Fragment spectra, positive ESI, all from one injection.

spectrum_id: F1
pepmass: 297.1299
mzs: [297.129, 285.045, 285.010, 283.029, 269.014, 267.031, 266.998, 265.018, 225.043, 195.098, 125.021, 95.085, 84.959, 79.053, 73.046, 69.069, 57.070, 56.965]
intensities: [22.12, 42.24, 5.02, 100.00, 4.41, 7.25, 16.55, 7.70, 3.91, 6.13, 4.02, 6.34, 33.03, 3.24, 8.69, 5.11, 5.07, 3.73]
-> By mass alone: 95.085 C7H11+, 69.069 C5H9+, 57.070 C4H9+. RT 8.3 min.

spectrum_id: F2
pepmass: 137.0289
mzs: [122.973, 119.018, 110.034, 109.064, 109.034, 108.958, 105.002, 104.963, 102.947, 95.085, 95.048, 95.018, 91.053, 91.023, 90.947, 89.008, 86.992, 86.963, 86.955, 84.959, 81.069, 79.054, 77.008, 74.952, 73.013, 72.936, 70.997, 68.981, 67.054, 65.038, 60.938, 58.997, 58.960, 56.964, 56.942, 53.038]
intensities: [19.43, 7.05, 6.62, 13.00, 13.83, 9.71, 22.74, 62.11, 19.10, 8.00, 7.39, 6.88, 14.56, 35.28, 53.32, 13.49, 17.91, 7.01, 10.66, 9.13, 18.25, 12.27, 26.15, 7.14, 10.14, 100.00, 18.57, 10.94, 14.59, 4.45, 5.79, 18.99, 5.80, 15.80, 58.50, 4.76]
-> Precursor loses CO to 109.034, CH4O to 105.002, CH2O2 to 91.023, C2H4O2 to 77.008. By mass alone: 91.053 C7H7+. RT 8.3 min.

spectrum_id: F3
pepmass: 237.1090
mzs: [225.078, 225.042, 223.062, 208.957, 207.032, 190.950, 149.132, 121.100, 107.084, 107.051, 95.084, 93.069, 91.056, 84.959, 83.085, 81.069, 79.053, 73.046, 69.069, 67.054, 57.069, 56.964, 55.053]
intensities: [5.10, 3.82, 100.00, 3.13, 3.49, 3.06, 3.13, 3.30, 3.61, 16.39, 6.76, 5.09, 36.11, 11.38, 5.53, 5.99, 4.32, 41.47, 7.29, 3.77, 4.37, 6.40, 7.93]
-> Likely siloxane background ion. RT 8.3 min.

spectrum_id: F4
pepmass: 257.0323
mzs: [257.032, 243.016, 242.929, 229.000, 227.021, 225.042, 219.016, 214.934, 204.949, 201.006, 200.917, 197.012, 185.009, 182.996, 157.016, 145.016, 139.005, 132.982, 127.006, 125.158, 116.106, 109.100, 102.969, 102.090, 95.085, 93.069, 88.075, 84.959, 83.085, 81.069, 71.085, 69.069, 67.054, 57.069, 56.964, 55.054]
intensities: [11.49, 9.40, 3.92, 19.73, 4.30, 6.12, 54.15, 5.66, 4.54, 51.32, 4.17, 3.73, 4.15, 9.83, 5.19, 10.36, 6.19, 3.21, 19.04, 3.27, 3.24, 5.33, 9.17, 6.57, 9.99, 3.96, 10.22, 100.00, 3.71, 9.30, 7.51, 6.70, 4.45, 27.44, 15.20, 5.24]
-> Precursor loses C2H4 to 229.000. By mass alone: 81.069 C6H9+, 71.085 C5H11+, 69.069 C5H9+, 57.069 C4H9+, 55.054 C4H7+. RT 8.5 min.

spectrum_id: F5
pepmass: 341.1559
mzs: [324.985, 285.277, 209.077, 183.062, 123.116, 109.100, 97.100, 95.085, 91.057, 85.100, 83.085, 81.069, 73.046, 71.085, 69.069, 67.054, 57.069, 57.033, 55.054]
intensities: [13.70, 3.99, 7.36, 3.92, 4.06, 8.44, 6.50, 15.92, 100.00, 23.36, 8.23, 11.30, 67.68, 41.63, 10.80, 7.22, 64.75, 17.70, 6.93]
annotation: [null, null, "C9H14NaO4+", null, "C9H15+", "C8H13+", "C7H13+", "C7H11+", null, "C6H13+", "C6H11+", "C6H9+", null, "C5H11+", "C5H9+", "C5H7+", "C4H9+", "C3H5O+", "C4H7+"]
-> Best ion formula, uncertain: C15H26NaO7+. The call may need more than this one scan. RT 8.4 min.

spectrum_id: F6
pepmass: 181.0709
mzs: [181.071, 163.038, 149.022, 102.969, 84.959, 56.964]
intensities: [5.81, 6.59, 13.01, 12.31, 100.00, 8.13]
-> Best ion formula, uncertain: C7H9N4O2+. A better scan would help confirm this. Some main peaks are unassigned, so the spectrum may be mixed. RT 8.3 min.

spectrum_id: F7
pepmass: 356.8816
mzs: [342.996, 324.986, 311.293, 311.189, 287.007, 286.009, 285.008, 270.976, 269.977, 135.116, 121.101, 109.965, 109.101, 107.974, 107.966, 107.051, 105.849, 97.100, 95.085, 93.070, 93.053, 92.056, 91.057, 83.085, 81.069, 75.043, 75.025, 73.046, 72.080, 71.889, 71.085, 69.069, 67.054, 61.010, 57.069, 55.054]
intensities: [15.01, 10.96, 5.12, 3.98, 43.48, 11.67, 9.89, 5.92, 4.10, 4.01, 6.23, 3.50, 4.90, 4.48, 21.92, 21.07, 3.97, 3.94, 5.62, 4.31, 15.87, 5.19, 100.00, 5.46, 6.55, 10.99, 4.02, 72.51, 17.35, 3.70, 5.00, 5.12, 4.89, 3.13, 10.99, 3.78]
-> By mass alone: 121.101 C9H13+, 95.085 C7H11+, 93.053 C3H9O3+, 83.085 C6H11+, 81.069 C6H9+, 75.043 C3H7O2+, 72.080 C4H10N+, 71.085 C5H11+, 69.069 C5H9+, 57.069 C4H9+. RT 8.5 min.

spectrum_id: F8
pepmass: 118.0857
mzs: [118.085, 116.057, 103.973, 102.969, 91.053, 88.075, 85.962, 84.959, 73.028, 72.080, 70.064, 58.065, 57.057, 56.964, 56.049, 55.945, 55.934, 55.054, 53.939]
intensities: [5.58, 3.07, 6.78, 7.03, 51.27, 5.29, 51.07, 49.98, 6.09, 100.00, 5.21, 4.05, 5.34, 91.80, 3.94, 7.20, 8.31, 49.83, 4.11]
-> Best ion formula, uncertain: C5H12NO2+. Some main peaks are unassigned, so the spectrum may be mixed. RT 8.0 min.

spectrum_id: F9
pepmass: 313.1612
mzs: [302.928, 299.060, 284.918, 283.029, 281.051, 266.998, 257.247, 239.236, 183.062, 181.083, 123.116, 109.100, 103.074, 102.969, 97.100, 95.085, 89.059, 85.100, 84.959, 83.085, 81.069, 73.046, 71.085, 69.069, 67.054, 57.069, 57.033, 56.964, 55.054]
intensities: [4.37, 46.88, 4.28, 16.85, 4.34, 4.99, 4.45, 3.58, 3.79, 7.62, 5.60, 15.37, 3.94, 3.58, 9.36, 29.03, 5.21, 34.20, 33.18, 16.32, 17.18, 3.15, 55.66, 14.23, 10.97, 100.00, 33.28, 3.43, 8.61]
annotation: [null, null, null, null, null, null, null, null, null, "C8H14NaO3+", "C9H15+", "C8H13+", null, null, "C7H13+", "C7H11+", "C4H9O2+", "C6H13+", null, "C6H11+", "C6H9+", null, "C5H11+", "C5H9+", "C5H7+", "C4H9+", "C3H5O+", null, "C4H7+"]
-> Best ion formula, uncertain: C14H26NaO6+. The call may need more than this one scan. RT 8.3 min.

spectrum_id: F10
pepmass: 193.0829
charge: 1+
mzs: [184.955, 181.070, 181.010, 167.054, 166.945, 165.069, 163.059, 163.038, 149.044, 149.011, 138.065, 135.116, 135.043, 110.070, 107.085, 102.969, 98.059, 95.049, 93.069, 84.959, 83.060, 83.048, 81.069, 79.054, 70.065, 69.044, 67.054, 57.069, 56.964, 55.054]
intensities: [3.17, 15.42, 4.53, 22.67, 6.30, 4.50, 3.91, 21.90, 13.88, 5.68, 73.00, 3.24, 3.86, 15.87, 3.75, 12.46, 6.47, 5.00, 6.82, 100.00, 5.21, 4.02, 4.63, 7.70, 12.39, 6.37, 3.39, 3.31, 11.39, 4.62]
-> By mass alone: 138.065 C6H8N3O+, 110.070 C5H8N3+, 98.059 C5H8NO+, 95.049 C6H7O+, 93.069 C7H9+, 83.060 C4H7N2+, 79.054 C6H7+, 70.065 C4H8N+, 69.044 C3H5N2+. Possible markers: 110.070 (histidine immonium). RT 8.6 min.

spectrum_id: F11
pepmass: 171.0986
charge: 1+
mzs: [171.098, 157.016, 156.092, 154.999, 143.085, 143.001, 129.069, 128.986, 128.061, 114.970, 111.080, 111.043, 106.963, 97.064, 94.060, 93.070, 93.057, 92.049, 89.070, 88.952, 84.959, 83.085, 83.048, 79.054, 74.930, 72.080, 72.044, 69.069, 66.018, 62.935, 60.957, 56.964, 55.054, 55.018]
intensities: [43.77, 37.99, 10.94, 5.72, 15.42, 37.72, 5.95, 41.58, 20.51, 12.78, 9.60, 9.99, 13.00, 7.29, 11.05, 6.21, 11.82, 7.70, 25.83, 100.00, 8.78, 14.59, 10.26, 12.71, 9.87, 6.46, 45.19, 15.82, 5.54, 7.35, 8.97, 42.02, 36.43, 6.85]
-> By mass alone: 111.043 C6H7O2+, 97.064 C6H9O+. RT 8.7 min.

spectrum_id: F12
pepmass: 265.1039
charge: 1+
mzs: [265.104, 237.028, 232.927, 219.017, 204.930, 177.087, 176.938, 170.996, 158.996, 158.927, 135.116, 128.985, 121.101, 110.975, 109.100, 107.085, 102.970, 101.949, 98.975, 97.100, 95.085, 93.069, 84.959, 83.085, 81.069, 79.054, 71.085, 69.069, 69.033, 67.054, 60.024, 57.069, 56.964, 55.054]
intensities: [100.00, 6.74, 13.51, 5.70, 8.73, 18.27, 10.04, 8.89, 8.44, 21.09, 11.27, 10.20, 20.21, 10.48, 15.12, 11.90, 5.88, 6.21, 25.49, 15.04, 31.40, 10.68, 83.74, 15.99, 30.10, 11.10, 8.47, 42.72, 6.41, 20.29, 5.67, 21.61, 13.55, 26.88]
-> By mass alone: 135.116 C10H15+, 121.101 C9H13+, 109.100 C8H13+, 107.085 C8H11+, 97.100 C7H13+, 95.085 C7H11+, 93.069 C7H9+, 83.085 C6H11+, 81.069 C6H9+, 79.054 C6H7+, 71.085 C5H11+, 69.069 C5H9+, 69.033 C4H5O+, 67.054 C5H7+, 57.069 C4H9+, 55.054 C4H7+. RT 8.3 min.

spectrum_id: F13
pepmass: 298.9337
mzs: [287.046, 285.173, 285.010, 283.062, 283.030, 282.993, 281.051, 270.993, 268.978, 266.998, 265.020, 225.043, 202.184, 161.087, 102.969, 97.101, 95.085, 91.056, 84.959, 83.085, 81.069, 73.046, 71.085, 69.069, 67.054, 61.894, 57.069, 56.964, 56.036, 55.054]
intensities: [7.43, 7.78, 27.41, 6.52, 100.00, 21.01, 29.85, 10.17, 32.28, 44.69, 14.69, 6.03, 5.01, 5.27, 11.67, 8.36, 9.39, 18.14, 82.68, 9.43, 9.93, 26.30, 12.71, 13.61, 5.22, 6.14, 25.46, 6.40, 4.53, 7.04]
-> By mass alone: 97.101 C7H13+, 95.085 C7H11+, 83.085 C6H11+, 81.069 C6H9+, 71.085 C5H11+, 69.069 C5H9+, 67.054 C5H7+, 57.069 C4H9+, 55.054 C4H7+. RT 8.3 min.

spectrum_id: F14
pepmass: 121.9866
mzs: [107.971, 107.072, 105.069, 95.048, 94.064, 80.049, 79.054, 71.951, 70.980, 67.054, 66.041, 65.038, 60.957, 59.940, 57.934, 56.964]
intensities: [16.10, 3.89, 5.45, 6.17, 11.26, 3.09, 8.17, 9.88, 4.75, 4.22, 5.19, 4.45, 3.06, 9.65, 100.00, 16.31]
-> Not annotated. RT 8.2 min.

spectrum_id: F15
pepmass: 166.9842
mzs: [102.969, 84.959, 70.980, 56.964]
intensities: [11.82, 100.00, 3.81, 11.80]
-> Likely inorganic or metal-containing ion. RT 8.0 min.

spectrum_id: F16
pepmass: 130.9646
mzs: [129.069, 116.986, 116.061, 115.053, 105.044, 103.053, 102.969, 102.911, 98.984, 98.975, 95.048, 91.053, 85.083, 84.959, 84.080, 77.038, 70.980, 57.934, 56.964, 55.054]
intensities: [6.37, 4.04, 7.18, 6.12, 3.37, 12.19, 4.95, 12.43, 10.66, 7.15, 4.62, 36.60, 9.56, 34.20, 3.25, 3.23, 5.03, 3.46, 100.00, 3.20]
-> Probably not a sample metabolite as such: calcium adduct ion, CaC2H3O4+. RT 8.4 min.

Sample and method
Mass spectrometer: Orbitrap Fusion Lumos
Sample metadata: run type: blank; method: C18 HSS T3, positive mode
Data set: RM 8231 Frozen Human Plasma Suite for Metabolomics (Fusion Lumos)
